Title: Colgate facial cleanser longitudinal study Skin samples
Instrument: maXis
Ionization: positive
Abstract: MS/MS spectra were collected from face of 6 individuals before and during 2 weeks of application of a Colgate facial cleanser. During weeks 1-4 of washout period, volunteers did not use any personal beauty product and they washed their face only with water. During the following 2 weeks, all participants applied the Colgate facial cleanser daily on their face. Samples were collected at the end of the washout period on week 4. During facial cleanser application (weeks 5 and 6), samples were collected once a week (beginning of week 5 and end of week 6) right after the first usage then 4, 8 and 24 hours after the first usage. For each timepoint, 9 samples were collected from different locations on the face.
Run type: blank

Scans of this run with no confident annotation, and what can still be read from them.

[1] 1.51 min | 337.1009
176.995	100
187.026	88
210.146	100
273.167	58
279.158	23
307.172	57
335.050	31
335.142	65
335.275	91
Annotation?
Ion formula probably C18H18NaO5+. This ion alone may not settle the call.

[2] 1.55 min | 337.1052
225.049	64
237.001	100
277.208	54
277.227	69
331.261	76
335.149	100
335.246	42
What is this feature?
Composition C18H18NaO5+; not identified further. This ion alone may not settle the call.

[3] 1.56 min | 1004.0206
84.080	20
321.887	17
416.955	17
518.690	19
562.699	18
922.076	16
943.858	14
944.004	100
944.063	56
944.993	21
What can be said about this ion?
Mass differences fit C2H4O2 to 944.004. By mass alone: 84.080 C5H10N+. Possible markers: 84.080 (lysine or pipecolate immonium). No confident formula. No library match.

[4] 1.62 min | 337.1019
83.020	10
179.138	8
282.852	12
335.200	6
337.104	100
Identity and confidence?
Ion formula probably C18H18NaO5+. This ion alone may not settle the call.

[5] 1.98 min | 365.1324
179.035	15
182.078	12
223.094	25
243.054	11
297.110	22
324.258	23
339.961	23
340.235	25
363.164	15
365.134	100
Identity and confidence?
Ion formula probably C20H22NaO5+. This ion alone may not settle the call.

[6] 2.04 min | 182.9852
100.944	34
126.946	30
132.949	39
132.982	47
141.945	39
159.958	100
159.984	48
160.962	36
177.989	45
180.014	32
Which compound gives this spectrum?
Likely inorganic or metal-containing ion. A better scan would help confirm this. Confidence 0.75.

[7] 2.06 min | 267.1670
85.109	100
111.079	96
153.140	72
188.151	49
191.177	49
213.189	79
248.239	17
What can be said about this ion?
Composition C12H24N2NaO3+; not identified further. This ion alone may not settle the call.

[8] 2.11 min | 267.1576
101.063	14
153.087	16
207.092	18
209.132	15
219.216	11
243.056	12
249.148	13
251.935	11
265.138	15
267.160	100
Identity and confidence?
Ion formula probably C15H23O4+. A better scan would help confirm this.

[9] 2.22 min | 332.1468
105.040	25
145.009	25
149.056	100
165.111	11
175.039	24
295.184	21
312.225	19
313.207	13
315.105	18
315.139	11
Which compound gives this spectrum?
Composition C18H22NO5+; not identified further. A better scan would help confirm this. Much of the strong signal is not assigned to this ion.

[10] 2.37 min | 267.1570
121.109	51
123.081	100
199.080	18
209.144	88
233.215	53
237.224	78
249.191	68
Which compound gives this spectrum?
Ion formula probably C15H23O4+. A better scan would help confirm this.

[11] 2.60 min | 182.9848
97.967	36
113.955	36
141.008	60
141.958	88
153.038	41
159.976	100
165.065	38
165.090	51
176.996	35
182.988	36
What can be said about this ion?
Likely inorganic or metal-containing ion. A better scan would help confirm this. Confidence 0.78.

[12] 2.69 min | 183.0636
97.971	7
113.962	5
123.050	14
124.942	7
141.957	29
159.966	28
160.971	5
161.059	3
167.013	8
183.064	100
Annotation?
Likely inorganic or metal-containing ion. Confidence 0.80.

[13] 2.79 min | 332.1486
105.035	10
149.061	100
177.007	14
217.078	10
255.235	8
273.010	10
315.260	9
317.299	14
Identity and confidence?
Ion formula probably C18H22NO5+. A better scan would help confirm this.

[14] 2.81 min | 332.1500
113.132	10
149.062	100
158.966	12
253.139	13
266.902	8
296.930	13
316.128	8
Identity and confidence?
Ion formula probably C18H22NO5+. A better scan would help confirm this. Much of the strong signal is not assigned to this ion.

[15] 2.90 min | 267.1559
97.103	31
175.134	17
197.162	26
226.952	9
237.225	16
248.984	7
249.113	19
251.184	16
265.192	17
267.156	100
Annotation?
Composition C13H24NaO4+; not identified further. A better scan would help confirm this.

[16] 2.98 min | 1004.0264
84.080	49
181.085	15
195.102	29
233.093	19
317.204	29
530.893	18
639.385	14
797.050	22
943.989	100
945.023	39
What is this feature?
By mass alone: 84.080 C5H10N+. Possible markers: 84.080 (lysine or pipecolate immonium). No confident formula. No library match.

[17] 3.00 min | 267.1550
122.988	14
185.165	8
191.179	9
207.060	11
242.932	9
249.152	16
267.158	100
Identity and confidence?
Ion formula probably C13H24NaO4+. A better scan would help confirm this.

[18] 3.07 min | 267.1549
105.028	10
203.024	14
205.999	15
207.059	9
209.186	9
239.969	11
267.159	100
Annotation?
Ion formula probably C13H24NaO4+. A better scan would help confirm this.

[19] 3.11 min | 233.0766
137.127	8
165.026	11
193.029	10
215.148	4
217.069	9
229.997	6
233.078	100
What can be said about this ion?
Ion formula probably C11H14NaO4+. A better scan would help confirm this.

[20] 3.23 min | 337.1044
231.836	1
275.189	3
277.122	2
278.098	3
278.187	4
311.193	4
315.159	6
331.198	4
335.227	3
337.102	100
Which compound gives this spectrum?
Ion formula probably C18H18NaO5+. This ion alone may not settle the call.

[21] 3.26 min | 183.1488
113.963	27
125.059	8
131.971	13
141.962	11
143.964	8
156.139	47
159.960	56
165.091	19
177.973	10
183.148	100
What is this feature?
Composition C10H19N2O+; not identified further. A better scan would help confirm this.

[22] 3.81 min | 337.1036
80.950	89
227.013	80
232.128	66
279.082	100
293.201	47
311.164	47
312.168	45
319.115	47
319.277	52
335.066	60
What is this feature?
Ion formula probably C18H18NaO5+. This ion alone may not settle the call.

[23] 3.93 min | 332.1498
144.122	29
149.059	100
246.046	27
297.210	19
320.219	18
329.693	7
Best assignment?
Ion formula probably C18H22NO5+. A better scan would help confirm this. Confidence 0.79.
Peak formulas, by exact mass: 149.059 = C9H9O2+

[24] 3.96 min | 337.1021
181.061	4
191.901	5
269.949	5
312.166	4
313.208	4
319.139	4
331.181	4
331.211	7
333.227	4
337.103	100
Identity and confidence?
Ion formula probably C18H18NaO5+. This ion alone may not settle the call.

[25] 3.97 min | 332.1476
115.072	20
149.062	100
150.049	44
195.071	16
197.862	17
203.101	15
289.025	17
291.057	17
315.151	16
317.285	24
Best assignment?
Ion formula probably C18H22NO5+. A better scan would help confirm this. Much of the strong signal is not assigned to this ion.

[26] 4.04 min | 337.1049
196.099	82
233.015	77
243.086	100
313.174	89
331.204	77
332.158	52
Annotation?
Ion formula probably C18H18NaO5+. This ion alone may not settle the call.

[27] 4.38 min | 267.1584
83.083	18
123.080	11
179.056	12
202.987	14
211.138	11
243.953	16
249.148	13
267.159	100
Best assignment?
Ion formula probably C15H23O4+. A better scan would help confirm this.

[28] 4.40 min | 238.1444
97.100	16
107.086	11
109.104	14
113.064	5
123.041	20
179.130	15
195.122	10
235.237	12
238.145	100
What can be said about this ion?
Ion formula probably C13H20NO3+. A better scan would help confirm this.

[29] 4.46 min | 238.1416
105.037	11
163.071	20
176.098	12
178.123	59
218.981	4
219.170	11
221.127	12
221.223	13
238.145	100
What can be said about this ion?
Ion formula probably C13H20NO3+. A better scan would help confirm this.

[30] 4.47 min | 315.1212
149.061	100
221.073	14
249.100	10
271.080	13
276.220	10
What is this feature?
Likely Diethylene glycol dibenzoate, O=C(OCCOCCOC(=O)c1ccccc1)c1ccccc1 (C18H18O5, [M+H]+). A better scan would help confirm this. Confidence 0.76.
Candidates for C18H18O5 [M+H]+, with the chance of each: Diethylene glycol dibenzoate, O=C(OCCOCCOC(=O)c1ccccc1)c1ccccc1 (76%); not listed (24%)
Peak formulas, by exact mass: 149.061 = C9H9O2+ (piece *CCOC(=O)c1ccccc1)

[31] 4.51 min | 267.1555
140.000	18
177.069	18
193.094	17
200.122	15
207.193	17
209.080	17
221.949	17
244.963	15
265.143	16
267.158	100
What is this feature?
Ion formula probably C13H24NaO4+. A better scan would help confirm this. Much of the strong signal is not assigned to this ion.

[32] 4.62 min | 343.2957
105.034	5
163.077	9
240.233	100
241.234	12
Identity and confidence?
Ion formula probably C19H39N2O3+. A better scan would help confirm this. Confidence 0.88.
Peak formulas, by exact mass: 240.233 = C15H30NO+; 105.034 = C7H5O+

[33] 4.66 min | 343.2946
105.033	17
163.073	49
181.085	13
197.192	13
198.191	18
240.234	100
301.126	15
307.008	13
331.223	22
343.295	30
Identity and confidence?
Composition C19H39N2O3+; not identified further. Much of the strong signal is not assigned to this ion.

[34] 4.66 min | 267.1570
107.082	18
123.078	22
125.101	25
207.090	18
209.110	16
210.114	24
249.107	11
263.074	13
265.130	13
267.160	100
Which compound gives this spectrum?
Composition C15H23O4+; not identified further. A better scan would help confirm this. Much of the strong signal is not assigned to this ion.
